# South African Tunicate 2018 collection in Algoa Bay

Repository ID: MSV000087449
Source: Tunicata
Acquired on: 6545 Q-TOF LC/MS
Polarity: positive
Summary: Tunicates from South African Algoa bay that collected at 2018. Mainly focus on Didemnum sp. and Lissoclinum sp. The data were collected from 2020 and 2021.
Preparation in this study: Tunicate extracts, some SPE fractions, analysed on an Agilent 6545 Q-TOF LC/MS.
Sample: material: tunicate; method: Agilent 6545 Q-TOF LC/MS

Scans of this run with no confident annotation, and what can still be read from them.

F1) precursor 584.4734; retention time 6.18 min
strong (>30%): 89.0594 [C4H9O2+]
medium (5-30%): 83.0875 121.0646 [C8H9O+] 142.0756 142.9380 182.8822 93.0685 426.2393 58.0718 268.9907 69.0703 [C5H9+] 73.0278 [C3H5O2+] 311.2928 [C20H39O2+] 163.1459 57.0686 256.2631 [C16H34NO+] 67.0527
weak (<5%): 123.0809 115.0545 121.1023 143.0128 177.1328 119.0472 82.0643 285.1698
-> Best ion formula, uncertain: C30H66NO9+.
Candidates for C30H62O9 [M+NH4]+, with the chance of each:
CCCCCCCCCCCCCCOCCOCCOCCOCCOCCOCCOCCOCCO, p=0.38
CCCCCCCCCCCCOCCOCCOCCOCCOCCOCCOCCOCCOCC, p=0.05
CCCCCCCCOCCOCCOCCOCCOCCOCCOCCOCCOCCCCCC, p=0.03
not listed, p=0.54

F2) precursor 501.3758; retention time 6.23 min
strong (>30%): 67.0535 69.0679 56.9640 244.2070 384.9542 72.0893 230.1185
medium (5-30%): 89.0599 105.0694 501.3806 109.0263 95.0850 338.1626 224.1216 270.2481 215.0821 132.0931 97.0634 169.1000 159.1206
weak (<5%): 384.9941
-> Best ion formula, uncertain: C26H54NaO7+. This ion alone may not settle the call. Some main peaks are unassigned, so the spectrum may be mixed.

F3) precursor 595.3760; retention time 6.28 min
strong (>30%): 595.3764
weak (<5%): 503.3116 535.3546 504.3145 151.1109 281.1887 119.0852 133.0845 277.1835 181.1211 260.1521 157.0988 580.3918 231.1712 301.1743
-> Mass differences fit C2H4O2 to 535.3546. Low-mass fragments fit 119.0852 C9H11+. No formula scored well. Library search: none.

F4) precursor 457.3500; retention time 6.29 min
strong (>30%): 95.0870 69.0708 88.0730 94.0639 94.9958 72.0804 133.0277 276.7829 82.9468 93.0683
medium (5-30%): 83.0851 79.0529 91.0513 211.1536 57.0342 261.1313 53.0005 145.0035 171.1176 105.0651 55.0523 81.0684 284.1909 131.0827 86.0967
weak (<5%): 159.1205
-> Best ion formula, uncertain: C24H50NaO6+. This ion alone may not settle the call.

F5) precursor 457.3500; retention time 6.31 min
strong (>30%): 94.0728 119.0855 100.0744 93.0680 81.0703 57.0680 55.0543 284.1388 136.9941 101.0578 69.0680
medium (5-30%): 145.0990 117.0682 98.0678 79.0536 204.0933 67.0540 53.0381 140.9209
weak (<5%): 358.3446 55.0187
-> Best ion formula, uncertain: C24H50NaO6+. This ion alone may not settle the call.

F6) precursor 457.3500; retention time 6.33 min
strong (>30%): 83.0847 [C6H11+] 93.0692 [C7H9+] 81.0694 [C6H9+] 65.0372 57.0328 [C3H5O+] 84.0894 72.0423 118.0859 55.0184 [C3H3O+] 69.0696 [C5H9+] 99.0449 [C5H7O2+]
medium (5-30%): 59.0493 [C3H7O+] 55.0541 [C4H7+] 205.0991 97.1003 [C7H13+] 107.0840 246.1334 73.9992 95.0836 195.8528 67.0546 [C5H7+] 61.0122 116.0736 261.1267 228.1348
-> C24H50NaO6+; most likely C24H50O6 as [M+Na]+. No structure assigned. This ion alone may not settle the call.

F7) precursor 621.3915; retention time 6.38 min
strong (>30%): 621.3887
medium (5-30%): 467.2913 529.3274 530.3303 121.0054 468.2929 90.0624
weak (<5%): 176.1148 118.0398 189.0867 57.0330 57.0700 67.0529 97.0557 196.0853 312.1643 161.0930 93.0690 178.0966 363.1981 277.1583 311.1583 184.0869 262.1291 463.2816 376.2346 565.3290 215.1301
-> Mass differences fit C4H8 to 565.3290. Low-mass fragments fit 118.0398 C6H4N3+, 93.0690 C7H9+, 57.0700 C4H9+, 57.0330 C3H5O+. No formula scored well. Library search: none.

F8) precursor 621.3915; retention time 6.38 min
strong (>30%): 55.0537 [C4H7+] 76.9787 93.0690 [C7H9+] 178.0952 122.1036 71.0853 [C5H11+] 81.0684 147.0332 87.0425 167.0851 [C13H11+] 133.1005 [C10H13+] 154.0947 180.1289 121.0051
medium (5-30%): 117.0672 193.1001 [C15H13+] 243.1153 157.1020 [C12H13+] 136.0474 211.1535 271.2260 [C16H31O3+] 184.9924 215.1304 110.0584 279.1863 345.1773 185.1628
-> Best ion formula, uncertain: C33H59NaO7P+. This ion alone may not settle the call.

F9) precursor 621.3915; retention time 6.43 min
strong (>30%): 621.3911 [C33H59NaO7P+ precursor]
medium (5-30%): 467.2902
weak (<5%): 121.0042 529.3266 468.2940 530.3292 604.8500 270.0837 271.0774 173.1372 133.0830 103.0406 89.0585 291.2314 [C19H31O2+] 80.0542 57.0686 138.0898 440.2642 404.2323 265.1768 [C14H26NaO3+] 572.4241 177.0871 532.3336 340.2438
-> Best ion formula, uncertain: C33H59NaO7P+. This ion alone may not settle the call.

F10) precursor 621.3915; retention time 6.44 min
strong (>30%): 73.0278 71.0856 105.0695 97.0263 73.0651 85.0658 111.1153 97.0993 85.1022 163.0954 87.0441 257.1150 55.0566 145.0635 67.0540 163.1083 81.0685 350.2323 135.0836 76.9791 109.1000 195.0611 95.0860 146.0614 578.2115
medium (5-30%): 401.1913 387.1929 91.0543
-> Low-mass fragments fit 105.0695 C8H9+, 95.0860 C7H11+, 91.0543 C7H7+, 87.0441 C4H7O2+, 73.0651 C4H9O+, 73.0278 C3H5O2+, 71.0856 C5H11+, 67.0540 C5H7+. No formula scored well. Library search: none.

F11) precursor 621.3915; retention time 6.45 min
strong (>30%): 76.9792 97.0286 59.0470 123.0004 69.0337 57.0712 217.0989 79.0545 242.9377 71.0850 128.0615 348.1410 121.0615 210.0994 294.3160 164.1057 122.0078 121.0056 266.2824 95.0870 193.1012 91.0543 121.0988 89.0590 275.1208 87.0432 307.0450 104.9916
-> Best ion formula, uncertain: C40H54NaO4+. This ion alone may not settle the call.

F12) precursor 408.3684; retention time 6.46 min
strong (>30%): 79.0550 [C6H7+] 57.0695 [C4H9+] 55.0549 [C4H7+] 117.0687 89.0592 105.0703 [C8H9+] 144.0858 69.0682
medium (5-30%): 151.8188 81.0681 161.1212 142.9705 261.1535 94.0665 257.1358 67.0548 [C5H7+] 77.0394 [C6H5+] 56.0495 368.3309 135.0420 128.0620 82.0637 155.0753 91.0523 167.0886 193.0859 80.0483 71.0512
-> C22H50NO5+; most likely C22H46O5 as [M+NH4]+. No structure assigned. This scan alone may not settle the call.
Candidates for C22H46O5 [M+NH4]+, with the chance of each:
2-[2-[2-(2-tetradecoxyethoxy)ethoxy]ethoxy]ethanol, CCCCCCCCCCCCCCOCCOCCOCCOCCO, p=0.25
not listed, p=0.75

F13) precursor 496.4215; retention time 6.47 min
strong (>30%): 57.0698 [C4H9+] 89.0587
medium (5-30%): 71.0835 69.0685 109.1005 [C8H13+] 83.0841 151.1363 55.0544 [C4H7+] 184.0684 73.0643 [C4H9O+] 146.0963 85.0621 215.1612 97.1008 [C7H13+] 266.0545 114.0358 90.0632 227.0826 98.9738 59.0491 [C3H7O+] 70.0748 164.0258 107.0829 82.0660 327.2869
weak (<5%): 117.0673 60.0519 226.0743
-> C26H58NO7+; most likely C26H54O7 as [M+NH4]+. No structure assigned. This scan alone may not settle the call.
Candidates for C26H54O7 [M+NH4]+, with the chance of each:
3,6,9,12,15,18-Hexaoxadotriacontan-1-ol, CCCCCCCCCCCCCCOCCOCCOCCOCCOCCOCCO, p=0.33
not listed, p=0.67

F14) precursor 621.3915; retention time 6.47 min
strong (>30%): 621.3901 [C40H54NaO4+ precursor]
weak (<5%): 467.2906 [C31H40NaO2+] 468.2983 [C31H41NaO2+•] 133.0847 530.3340 [C33H47NaO4+•] 238.0864 341.1286 121.0035 257.1289 353.2088 [C21H30NaO3+] 488.3637 440.2623 556.4280 193.1203 [C10H18NaO2+] 192.1086 275.2353 177.1142 183.0983 [C8H16NaO3+] 175.1088 [C10H16NaO+] 242.1267 [C14H19NaO2+•] 586.4933 247.2020 [C15H28NaO+] 256.1673 426.2454 77.0392 [C6H5+] 323.2594 [C20H35O3+] 322.1829 469.2971
-> Best ion formula, uncertain: C40H54NaO4+. This ion alone may not settle the call.

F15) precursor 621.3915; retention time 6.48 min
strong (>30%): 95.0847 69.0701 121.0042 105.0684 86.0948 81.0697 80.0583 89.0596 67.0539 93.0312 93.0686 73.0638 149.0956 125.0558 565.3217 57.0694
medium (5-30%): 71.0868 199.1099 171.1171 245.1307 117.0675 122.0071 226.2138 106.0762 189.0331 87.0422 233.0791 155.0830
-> Low-mass fragments fit 171.1171 C13H15+, 95.0847 C7H11+, 89.0596 C4H9O2+, 81.0697 C6H9+, 69.0701 C5H9+, 67.0539 C5H7+, 57.0694 C4H9+. No formula scored well. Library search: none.

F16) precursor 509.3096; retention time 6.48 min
strong (>30%): 89.0593 [C4H9O2+] 57.0695 [C4H9+] 509.3114 [C26H46NaO8+ precursor] 57.0333 [C3H5O+] 71.0841 223.2030 [C13H28NaO+] 133.0994 350.2899
medium (5-30%): 357.1660 313.2701 248.1210 87.0413 153.0518 [C6H10NaO3+] 191.1785 [C14H23+] 333.2290 119.0849 [C9H11+] 69.0705 [C5H9+] 152.1073 370.2976 147.0772 [C8H12NaO+] 95.0853 [C7H11+] 239.1682 231.0685 99.0438 [C5H7O2+] 134.1040 246.1877 83.0135 [C4H3O2+] 59.0495 [C3H7O+]
-> Best ion formula, uncertain: C26H46NaO8+.

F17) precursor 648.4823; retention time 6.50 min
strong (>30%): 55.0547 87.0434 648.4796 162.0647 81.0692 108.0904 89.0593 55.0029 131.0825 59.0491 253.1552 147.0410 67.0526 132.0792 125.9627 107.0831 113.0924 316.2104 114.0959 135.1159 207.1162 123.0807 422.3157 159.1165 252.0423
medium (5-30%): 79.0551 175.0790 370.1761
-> Low-mass fragments fit 159.1165 C12H15+, 135.1159 C10H15+, 123.0807 C8H11O+, 89.0593 C4H9O2+, 87.0434 C4H7O2+, 81.0692 C6H9+, 59.0491 C3H7O+, 55.0547 C4H7+. No formula scored well. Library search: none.

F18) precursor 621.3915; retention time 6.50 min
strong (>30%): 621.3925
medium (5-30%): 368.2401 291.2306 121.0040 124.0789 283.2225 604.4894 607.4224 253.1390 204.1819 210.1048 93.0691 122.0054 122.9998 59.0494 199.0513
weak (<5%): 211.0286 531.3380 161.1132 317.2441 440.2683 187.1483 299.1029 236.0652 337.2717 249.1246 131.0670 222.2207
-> Best ion formula, uncertain: C40H54NaO4+. This ion alone may not settle the call.

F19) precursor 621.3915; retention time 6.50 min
strong (>30%): 69.0690 [C5H9+] 121.0033 57.0689 [C4H9+]
medium (5-30%): 79.0557 93.0687 67.0542 [C5H7+] 161.0841 73.0278 [C3H5O2+] 219.1364 [C12H20NaO2+] 145.1017 [C11H13+] 71.0843 87.0426 95.0864 [C7H11+] 400.2809 123.0010 168.0536 [C10H9NaO+•] 190.0826 157.0997 97.1003 [C7H13+] 275.2003 [C18H27O2+] 56.0594 158.0212 172.0824 217.1555 [C13H22NaO+] 487.1732 109.1026 85.0297 158.9015
-> C40H54NaO4+; most likely C40H54O4 as [M+Na]+. No structure assigned. Likely class: Prenol lipids. This ion alone may not settle the call.
